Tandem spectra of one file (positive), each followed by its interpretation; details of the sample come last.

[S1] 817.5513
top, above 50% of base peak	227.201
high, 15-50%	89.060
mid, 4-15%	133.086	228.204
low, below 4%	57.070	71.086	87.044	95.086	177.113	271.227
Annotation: [M+H]+ of C40H80O16; a weak lead is CCCCCCCCCCCC(=O)OCCOCCOCCOCCOCCOCCOCCOCCOCCOCCOCCOCCOCCOCCO or something close to it. (p = 0.66). Elutes at 398 s.
Chance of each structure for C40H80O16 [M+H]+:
CCCCCCCCCCCC(=O)OCCOCCOCCOCCOCCOCCOCCOCCOCCOCCOCCOCCOCCOCCO (66%)
none of these (34%)
Peak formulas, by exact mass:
227.201 C14H27O2+
89.060 C4H9O2+

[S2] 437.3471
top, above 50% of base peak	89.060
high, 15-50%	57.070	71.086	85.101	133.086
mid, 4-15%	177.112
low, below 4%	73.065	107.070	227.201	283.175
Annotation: [M+H]+ of C23H48O7; a weak lead is CCCCCCCCCCCOCCOCCOCCOCCOCCOCCO or something close to it. Class: Organooxygen compounds. (p = 0.60). Elutes at 404 s.
Chance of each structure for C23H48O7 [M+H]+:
CCCCCCCCCCCOCCOCCOCCOCCOCCOCCO (60%)
none of these (40%)
Peak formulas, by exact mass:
89.060 C4H9O2+
85.101 C6H13+
71.086 C5H11+
57.070 C4H9+

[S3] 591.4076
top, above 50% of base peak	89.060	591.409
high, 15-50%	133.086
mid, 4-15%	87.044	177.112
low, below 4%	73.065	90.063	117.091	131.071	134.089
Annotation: Ion C29H60NaO10+, likely [M+Na]+ of C29H60O10; structure open. Class: Organooxygen compounds. This ion alone may not settle the call. (p = 0.90). Elutes at 399 s.
Peak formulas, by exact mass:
591.409 precursor
89.060 C4H9O2+
87.044 C4H7O2+

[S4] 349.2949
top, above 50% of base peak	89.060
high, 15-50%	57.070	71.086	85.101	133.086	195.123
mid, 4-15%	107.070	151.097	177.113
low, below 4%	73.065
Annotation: Likely 2-[2-[2-(2-undecoxyethoxy)ethoxy]ethoxy]ethanol, CCCCCCCCCCCOCCOCCOCCOCCO or a close isomer (C19H40O5, [M+H]+). Class: Organooxygen compounds. (p = 0.72). Elutes at 405 s.
Chance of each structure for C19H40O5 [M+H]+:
2-[2-[2-(2-undecoxyethoxy)ethoxy]ethoxy]ethanol, CCCCCCCCCCCOCCOCCOCCOCCO (72%)
none of these (28%)
Peak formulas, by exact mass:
195.123 C8H19O5+
151.097 C6H15O4+
107.070 C4H11O3+
85.101 C6H13+
71.086 C5H11+
57.070 C4H9+

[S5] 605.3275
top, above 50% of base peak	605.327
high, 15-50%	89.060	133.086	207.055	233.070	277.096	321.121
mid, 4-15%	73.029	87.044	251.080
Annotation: By mass alone: 89.060 C4H9O2+, 87.044 C4H7O2+, 73.029 C3H5O2+. Formula: undetermined. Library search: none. Elutes at 406 s.

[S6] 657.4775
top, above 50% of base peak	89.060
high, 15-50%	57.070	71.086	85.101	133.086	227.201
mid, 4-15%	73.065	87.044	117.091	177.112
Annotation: [M+H]+ of C33H68O12; a weak lead is CCCCCCCCCCCOCCOCCOCCOCCOCCOCCOCCOCCOCCOCCOCCO or something close to it. Class: Organooxygen compounds. (p = 0.51). Elutes at 399 s.
Chance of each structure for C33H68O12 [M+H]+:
CCCCCCCCCCCOCCOCCOCCOCCOCCOCCOCCOCCOCCOCCOCCO (51%)
none of these (49%)
Peak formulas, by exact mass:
227.201 C14H27O2+
117.091 C6H13O2+
89.060 C4H9O2+
87.044 C4H7O2+
85.101 C6H13+
73.065 C4H9O+
71.086 C5H11+
57.070 C4H9+

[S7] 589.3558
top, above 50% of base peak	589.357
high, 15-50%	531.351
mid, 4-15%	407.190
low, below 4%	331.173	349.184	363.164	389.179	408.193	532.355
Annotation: Likely CCCCCCCCCCCC(=O)OCCOCCOCCOCCOCCOCCOCCOCC(=O)O or a close isomer (C28H54O11, [M+Na]+). Class: Carboxylic acids and derivatives. (p = 0.74). Elutes at 406 s.
Chance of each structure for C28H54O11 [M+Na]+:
CCCCCCCCCCCC(=O)OCCOCCOCCOCCOCCOCCOCCOCC(=O)O (74%)
none of these (26%)
Peak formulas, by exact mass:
589.357 precursor
531.351 C26H52NaO9+ (loss of C2H2O2)
389.179 C16H30NaO9+
349.184 C14H30NaO8+
331.173 C14H28NaO7+

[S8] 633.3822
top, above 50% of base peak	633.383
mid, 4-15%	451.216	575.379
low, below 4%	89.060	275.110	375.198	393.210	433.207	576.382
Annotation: Likely CCCCCCCCCCCC(=O)OCCOCCOCCOCCOCCOCCOCCOCCOCC(=O)O or a close isomer (C30H58O12, [M+Na]+). Class: Carboxylic acids and derivatives. (p = 0.73). Elutes at 405 s.
Chance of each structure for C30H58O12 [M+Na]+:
CCCCCCCCCCCC(=O)OCCOCCOCCOCCOCCOCCOCCOCCOCC(=O)O (73%)
none of these (27%)
Peak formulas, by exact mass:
633.383 precursor
451.216 C18H36NaO11+
393.210 C16H34NaO9+
375.198 C16H32NaO8+
275.110 C10H20NaO7+
89.060 C4H9O2+

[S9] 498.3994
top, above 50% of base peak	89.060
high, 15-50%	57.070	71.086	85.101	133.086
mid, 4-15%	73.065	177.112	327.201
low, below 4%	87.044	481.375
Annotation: [M+NH4]+ of C25H52O8; a weak lead is CCCCCCCCCCCOCCOCCOCCOCCOCCOCCOCCO or something close to it. Class: Organooxygen compounds. (p = 0.54). Elutes at 402 s.
Chance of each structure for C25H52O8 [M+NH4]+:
CCCCCCCCCCCOCCOCCOCCOCCOCCOCCOCCO (54%)
none of these (46%)
Peak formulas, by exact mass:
327.201 C14H31O8+
89.060 C4H9O2+
85.101 C6H13+
73.065 C4H9O+
71.086 C5H11+
57.070 C4H9+

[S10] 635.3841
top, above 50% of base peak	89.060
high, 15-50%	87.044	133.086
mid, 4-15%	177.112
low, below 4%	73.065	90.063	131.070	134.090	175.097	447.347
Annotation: Likely HO-PEG14-OH, OCCOCCOCCOCCOCCOCCOCCOCCOCCOCCOCCOCCOCCOCCO or a close isomer (C28H58O15, [M+H]+). Class: Organooxygen compounds. (p = 0.81). Elutes at 398 s.
Chance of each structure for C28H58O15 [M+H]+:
HO-PEG14-OH, OCCOCCOCCOCCOCCOCCOCCOCCOCCOCCOCCOCCOCCOCCO (42%)
none of these (58%)
Peak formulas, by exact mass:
89.060 C4H9O2+
87.044 C4H7O2+

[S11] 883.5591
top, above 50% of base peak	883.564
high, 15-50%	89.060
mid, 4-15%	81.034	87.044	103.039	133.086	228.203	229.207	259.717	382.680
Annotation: [M+Na]+ of C42H84O17; a weak lead is CCCCCCCCCCCC(=O)OCCOCCOCCOCCOCCOCCOCCOCCOCCOCCOCCOCCOCCOCCOCCO or something close to it. (p = 0.64). Elutes at 398 s.
Chance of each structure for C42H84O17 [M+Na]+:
CCCCCCCCCCCC(=O)OCCOCCOCCOCCOCCOCCOCCOCCOCCOCCOCCOCCOCCOCCOCCO (64%)
none of these (36%)
Peak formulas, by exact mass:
883.564 precursor
103.039 C4H7O3+
89.060 C4H9O2+
87.044 C4H7O2+
81.034 C5H5O+

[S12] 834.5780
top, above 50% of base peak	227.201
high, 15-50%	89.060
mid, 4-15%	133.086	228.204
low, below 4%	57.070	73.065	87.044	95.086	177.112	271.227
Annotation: Likely CCCCCCCCCCCC(=O)OCCOCCOCCOCCOCCOCCOCCOCCOCCOCCOCCOCCOCCOCCO or a close isomer (C40H80O16, [M+NH4]+). Class: Fatty Acyls. (p = 0.75). Elutes at 398 s.
Chance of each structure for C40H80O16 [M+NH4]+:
CCCCCCCCCCCC(=O)OCCOCCOCCOCCOCCOCCOCCOCCOCCOCCOCCOCCOCCOCCO (75%)
none of these (25%)
Peak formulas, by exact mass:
227.201 C14H27O2+
89.060 C4H9O2+

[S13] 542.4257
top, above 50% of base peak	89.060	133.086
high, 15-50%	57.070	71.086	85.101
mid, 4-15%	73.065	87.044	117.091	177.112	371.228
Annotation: [M+NH4]+ of C27H56O9; a weak lead is CCCCCCCCCCCOCCOCCOCCOCCOCCOCCOCCOCCO or something close to it. Class: Organooxygen compounds. (p = 0.61). Elutes at 401 s.
Chance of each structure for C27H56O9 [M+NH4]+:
CCCCCCCCCCCOCCOCCOCCOCCOCCOCCOCCOCCO (61%)
none of these (39%)
Peak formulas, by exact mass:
371.228 C16H35O9+
117.091 C6H13O2+
89.060 C4H9O2+
87.044 C4H7O2+
85.101 C6H13+
73.065 C4H9O+
71.086 C5H11+
57.070 C4H9+

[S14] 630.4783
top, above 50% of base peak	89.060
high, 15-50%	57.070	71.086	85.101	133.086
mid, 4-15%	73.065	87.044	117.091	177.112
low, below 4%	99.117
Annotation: [M+NH4]+ of C31H64O11; a weak lead is CCCCCCCCCCCOCCOCCOCCOCCOCCOCCOCCOCCOCCOCCO or something close to it. Class: Organooxygen compounds. (p = 0.61). Elutes at 399 s.
Chance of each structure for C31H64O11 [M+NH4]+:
CCCCCCCCCCCOCCOCCOCCOCCOCCOCCOCCOCCOCCOCCO (61%)
none of these (39%)
Peak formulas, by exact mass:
117.091 C6H13O2+
89.060 C4H9O2+
87.044 C4H7O2+
85.101 C6H13+
73.065 C4H9O+
71.086 C5H11+
57.070 C4H9+

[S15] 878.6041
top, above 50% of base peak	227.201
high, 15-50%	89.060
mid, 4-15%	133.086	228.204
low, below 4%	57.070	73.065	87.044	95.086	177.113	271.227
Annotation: Likely CCCCCCCCCCCC(=O)OCCOCCOCCOCCOCCOCCOCCOCCOCCOCCOCCOCCOCCOCCOCCO or a close isomer (C42H84O17, [M+NH4]+). Class: Fatty Acyls. (p = 0.75). Elutes at 398 s.
Chance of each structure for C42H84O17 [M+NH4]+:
CCCCCCCCCCCC(=O)OCCOCCOCCOCCOCCOCCOCCOCCOCCOCCOCCOCCOCCOCCOCCO (75%)
none of these (25%)
Peak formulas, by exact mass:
227.201 C14H27O2+
89.060 C4H9O2+

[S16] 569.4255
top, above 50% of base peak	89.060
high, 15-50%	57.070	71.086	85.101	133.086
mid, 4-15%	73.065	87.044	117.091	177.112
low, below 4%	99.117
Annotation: [M+H]+ of C29H60O10; a weak lead is CCCCCCCCCCCOCCOCCOCCOCCOCCOCCOCCOCCOCCO or something close to it. Class: Organooxygen compounds. (p = 0.53). Elutes at 400 s.
Chance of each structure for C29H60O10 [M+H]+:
CCCCCCCCCCCOCCOCCOCCOCCOCCOCCOCCOCCOCCO (53%)
none of these (47%)
Peak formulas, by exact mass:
117.091 C6H13O2+
89.060 C4H9O2+
87.044 C4H7O2+
85.101 C6H13+
73.065 C4H9O+
71.086 C5H11+
57.070 C4H9+

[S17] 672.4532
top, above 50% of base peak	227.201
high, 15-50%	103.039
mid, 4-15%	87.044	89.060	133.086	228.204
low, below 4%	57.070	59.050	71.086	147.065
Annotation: Likely CCCCCCCCCCCC(=O)OCCOCCOCCOCCOCCOCCOCCOCCOCCOCC(=O)O or a close isomer (C32H62O13, [M+NH4]+). Class: Carboxylic acids and derivatives. (p = 0.74). Elutes at 405 s.
Chance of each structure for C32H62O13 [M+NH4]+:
CCCCCCCCCCCC(=O)OCCOCCOCCOCCOCCOCCOCCOCCOCCOCC(=O)O (74%)
none of these (26%)
Peak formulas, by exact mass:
227.201 C14H27O2+
103.039 C4H7O3+
89.060 C4H9O2+
87.044 C4H7O2+

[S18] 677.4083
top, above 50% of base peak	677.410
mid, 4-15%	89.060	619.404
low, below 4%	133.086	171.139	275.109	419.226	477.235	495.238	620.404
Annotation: Likely CCCCCCCCCCCC(=O)OCCOCCOCCOCCOCCOCCOCCOCCOCCOCC(=O)O or a close isomer (C32H62O13, [M+Na]+). (p = 0.72). Elutes at 405 s.
Chance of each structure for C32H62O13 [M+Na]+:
CCCCCCCCCCCC(=O)OCCOCCOCCOCCOCCOCCOCCOCCOCCOCC(=O)O (72%)
none of these (28%)
Peak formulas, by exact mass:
677.410 precursor
419.226 C18H36NaO9+
275.109 C10H20NaO7+
171.139 C10H19O2+
89.060 C4H9O2+

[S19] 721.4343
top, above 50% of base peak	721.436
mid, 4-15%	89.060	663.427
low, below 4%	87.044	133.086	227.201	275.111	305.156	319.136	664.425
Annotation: Ion formula C34H66NaO14+; adduct and structure open. (p = 0.99). Elutes at 404 s.
Peak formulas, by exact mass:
721.436 precursor
319.136 C12H24NaO8+
305.156 C12H26NaO7+
275.111 C10H20NaO7+
227.201 C14H27O2+
89.060 C4H9O2+
87.044 C4H7O2+

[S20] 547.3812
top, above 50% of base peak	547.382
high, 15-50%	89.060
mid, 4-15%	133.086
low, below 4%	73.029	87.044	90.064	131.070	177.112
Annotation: [M+Na]+ of C27H56O9; a weak lead is CCCCCCCCCCCOCCOCCOCCOCCOCCOCCOCCOCCO or something close to it. Class: Organooxygen compounds. This ion alone may not settle the call. (p = 0.55). Elutes at 401 s.
Peak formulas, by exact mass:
547.382 precursor
89.060 C4H9O2+
87.044 C4H7O2+

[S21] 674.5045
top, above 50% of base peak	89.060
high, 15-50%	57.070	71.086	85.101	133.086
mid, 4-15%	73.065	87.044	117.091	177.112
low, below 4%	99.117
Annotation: [M+NH4]+ of C33H68O12; a weak lead is CCCCCCCCCCCOCCOCCOCCOCCOCCOCCOCCOCCOCCOCCOCCO or something close to it. Class: Organooxygen compounds. (p = 0.66). Elutes at 398 s.
Chance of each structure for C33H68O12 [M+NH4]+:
CCCCCCCCCCCOCCOCCOCCOCCOCCOCCOCCOCCOCCOCCOCCO (66%)
none of these (34%)
Peak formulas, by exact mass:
117.091 C6H13O2+
89.060 C4H9O2+
87.044 C4H7O2+
85.101 C6H13+
73.065 C4H9O+
71.086 C5H11+
57.070 C4H9+

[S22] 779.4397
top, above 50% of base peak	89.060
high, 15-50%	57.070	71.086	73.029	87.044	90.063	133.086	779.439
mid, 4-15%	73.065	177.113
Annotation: By mass alone: 89.060 C4H9O2+, 87.044 C4H7O2+, 73.065 C4H9O+, 73.029 C3H5O2+, 71.086 C5H11+, 57.070 C4H9+. Formula: undetermined. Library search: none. Elutes at 406 s.

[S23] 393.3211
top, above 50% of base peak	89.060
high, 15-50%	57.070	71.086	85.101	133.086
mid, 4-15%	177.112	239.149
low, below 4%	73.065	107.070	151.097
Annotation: Likely 2-[2-[2-[2-(2-undecoxyethoxy)ethoxy]ethoxy]ethoxy]ethanol, CCCCCCCCCCCOCCOCCOCCOCCOCCO or a close isomer (C21H44O6, [M+H]+). Class: Organooxygen compounds. (p = 0.71). Elutes at 405 s.
Chance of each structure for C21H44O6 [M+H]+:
2-[2-[2-[2-(2-undecoxyethoxy)ethoxy]ethoxy]ethoxy]ethanol, CCCCCCCCCCCOCCOCCOCCOCCOCCO (71%)
none of these (29%)
Peak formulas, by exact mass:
239.149 C10H23O6+
85.101 C6H13+
71.086 C5H11+
57.070 C4H9+

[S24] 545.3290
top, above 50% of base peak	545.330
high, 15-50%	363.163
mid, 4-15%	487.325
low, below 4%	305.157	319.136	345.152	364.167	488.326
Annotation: [M+Na]+ of C26H50O10; a weak lead is CCCCCCCCCCCC(=O)OCCOCCOCCOCCOCCOCCOCC(=O)O or something close to it. (p = 0.68). Elutes at 407 s.
Chance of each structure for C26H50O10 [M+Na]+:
CCCCCCCCCCCC(=O)OCCOCCOCCOCCOCCOCCOCC(=O)O (68%)
polysorbate 20, CCCCCCCCCCCC(=O)OCCOCC(OCCO)C1OCC(OCCO)C1OCCO (4%)
none of these (28%)
Peak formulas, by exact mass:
545.330 precursor
487.325 C24H48NaO8+ (loss of C2H2O2)
363.163 C14H28NaO9+
345.152 C14H26NaO8+
319.136 C12H24NaO8+
305.157 C12H26NaO7+

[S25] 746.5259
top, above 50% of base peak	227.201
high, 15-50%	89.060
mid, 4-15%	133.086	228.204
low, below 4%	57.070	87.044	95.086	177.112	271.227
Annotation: Likely CCCCCCCCCCCC(=O)OCCOCCOCCOCCOCCOCCOCCOCCOCCOCCOCCOCCO or a close isomer (C36H72O14, [M+NH4]+). Class: Fatty Acyls. (p = 0.71). Elutes at 400 s.
Chance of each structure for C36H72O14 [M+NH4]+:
CCCCCCCCCCCC(=O)OCCOCCOCCOCCOCCOCCOCCOCCOCCOCCOCCOCCO (71%)
none of these (29%)
Peak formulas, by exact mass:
227.201 C14H27O2+
89.060 C4H9O2+

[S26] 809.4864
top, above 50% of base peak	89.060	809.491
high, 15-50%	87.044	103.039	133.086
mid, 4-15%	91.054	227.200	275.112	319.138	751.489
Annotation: Ion C38H74NaO16+, likely [M+Na]+ of C38H74O16; structure open. Class: Carboxylic acids and derivatives. This ion alone may not settle the call. (p = 0.86). Elutes at 402 s.
Peak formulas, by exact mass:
809.491 precursor
319.138 C14H23O8+
227.200 C14H27O2+
103.039 C4H7O3+
91.054 C7H7+
89.060 C4H9O2+
87.044 C4H7O2+

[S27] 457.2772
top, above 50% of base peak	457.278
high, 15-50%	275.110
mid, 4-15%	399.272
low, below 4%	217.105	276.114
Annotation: Likely CCCCCCCCCCCC(=O)OCCOCCOCCOCCOCC(=O)O or a close isomer (C22H42O8, [M+Na]+). Class: Carboxylic acids and derivatives. (p = 0.70). Elutes at 408 s.
Chance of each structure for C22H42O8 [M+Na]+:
CCCCCCCCCCCC(=O)OCCOCCOCCOCCOCC(=O)O (70%)
none of these (30%)
Peak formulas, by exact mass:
457.278 precursor
399.272 C20H40NaO6+ (loss of C2H2O2)
275.110 C10H20NaO7+

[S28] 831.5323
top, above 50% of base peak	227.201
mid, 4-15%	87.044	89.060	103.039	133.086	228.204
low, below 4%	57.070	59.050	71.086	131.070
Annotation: Tentative composition C40H79O17+. (p = 0.80). Elutes at 402 s.
Peak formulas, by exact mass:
227.201 C14H27O2+
103.039 C4H7O3+
89.060 C4H9O2+
87.044 C4H7O2+

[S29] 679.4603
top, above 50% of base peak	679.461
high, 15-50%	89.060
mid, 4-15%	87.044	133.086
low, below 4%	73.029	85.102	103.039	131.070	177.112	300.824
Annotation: [M+Na]+ of C33H68O12; a weak lead is CCCCCCCCCCCOCCOCCOCCOCCOCCOCCOCCOCCOCCOCCOCCO or something close to it. Class: Organooxygen compounds. This ion alone may not settle the call. (p = 0.57). Elutes at 399 s.
Peak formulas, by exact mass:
679.461 precursor
131.070 C6H11O3+
89.060 C4H9O2+
87.044 C4H7O2+
73.029 C3H5O2+

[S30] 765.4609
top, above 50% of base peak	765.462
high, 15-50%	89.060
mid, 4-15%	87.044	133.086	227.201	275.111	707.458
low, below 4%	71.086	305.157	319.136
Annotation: [M+Na]+ of C36H70O15; a weak lead is CCCCCCCCCCCC(=O)OCCOCCOCCOCCOCCOCCOCCOCCOCCOCCOCCOCC(=O)O or something close to it. Class: Carboxylic acids and derivatives. This ion alone may not settle the call. (p = 0.60). Elutes at 403 s.
Peak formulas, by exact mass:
765.462 precursor
319.136 C12H24NaO8+
305.157 C12H26NaO7+
275.111 C10H20NaO7+
227.201 C14H27O2+
89.060 C4H9O2+
87.044 C4H7O2+
71.086 C5H11+

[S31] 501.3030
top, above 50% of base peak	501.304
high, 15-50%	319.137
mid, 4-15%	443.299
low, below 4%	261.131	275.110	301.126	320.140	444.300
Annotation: Likely CCCCCCCCCCCC(=O)OCCOCCOCCOCCOCCOCC(=O)O or a close isomer (C24H46O9, [M+Na]+). Class: Carboxylic acids and derivatives. (p = 0.74). Elutes at 407 s.
Chance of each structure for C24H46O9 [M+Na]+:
CCCCCCCCCCCC(=O)OCCOCCOCCOCCOCCOCC(=O)O (74%)
none of these (26%)
Peak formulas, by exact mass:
501.304 precursor
443.299 C22H44NaO7+ (loss of C2H2O2)
319.137 C12H24NaO8+
261.131 C10H22NaO6+

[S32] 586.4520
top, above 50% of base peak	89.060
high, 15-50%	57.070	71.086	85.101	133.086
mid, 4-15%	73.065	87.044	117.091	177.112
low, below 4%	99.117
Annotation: [M+NH4]+ of C29H60O10; a weak lead is CCCCCCCCCCCOCCOCCOCCOCCOCCOCCOCCOCCOCCO or something close to it. Class: Organooxygen compounds. (p = 0.62). Elutes at 399 s.
Chance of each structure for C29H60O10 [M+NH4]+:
CCCCCCCCCCCOCCOCCOCCOCCOCCOCCOCCOCCOCCO (62%)
none of these (38%)
Peak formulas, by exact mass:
117.091 C6H13O2+
89.060 C4H9O2+
87.044 C4H7O2+
85.101 C6H13+
73.065 C4H9O+
71.086 C5H11+
57.070 C4H9+

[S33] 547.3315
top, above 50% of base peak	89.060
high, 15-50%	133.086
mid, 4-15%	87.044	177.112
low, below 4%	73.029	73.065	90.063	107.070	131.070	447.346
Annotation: Likely dodecaethylene glycol, OCCOCCOCCOCCOCCOCCOCCOCCOCCOCCOCCOCCO or a close isomer (C24H50O13, [M+H]+). Class: Organooxygen compounds. (p = 0.82). Elutes at 400 s.
Chance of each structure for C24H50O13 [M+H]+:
dodecaethylene glycol, OCCOCCOCCOCCOCCOCCOCCOCCOCCOCCOCCOCCO (42%)
none of these (58%)
Peak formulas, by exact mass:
89.060 C4H9O2+
87.044 C4H7O2+

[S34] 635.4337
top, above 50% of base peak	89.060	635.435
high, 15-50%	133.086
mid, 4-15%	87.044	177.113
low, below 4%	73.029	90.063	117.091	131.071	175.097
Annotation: Ion C31H64NaO11+, likely [M+Na]+ of C31H64O11; structure open. Class: Organooxygen compounds. This ion alone may not settle the call. (p = 0.89). Elutes at 399 s.
Peak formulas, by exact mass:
635.435 precursor
89.060 C4H9O2+
87.044 C4H7O2+

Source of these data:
Sample origin: Homo sapiens
Mass spectrometer: Q Exactive
Study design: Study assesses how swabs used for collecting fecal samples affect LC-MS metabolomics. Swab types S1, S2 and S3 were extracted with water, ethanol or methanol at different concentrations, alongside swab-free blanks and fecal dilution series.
This injection: material: feces; swab type: S1; extract: 100% water; method: C18 RP-UHPLC Q Exactive positive
Data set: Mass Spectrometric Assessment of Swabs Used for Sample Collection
Tags: Swab, metabolomics, GNPS, feces
Repository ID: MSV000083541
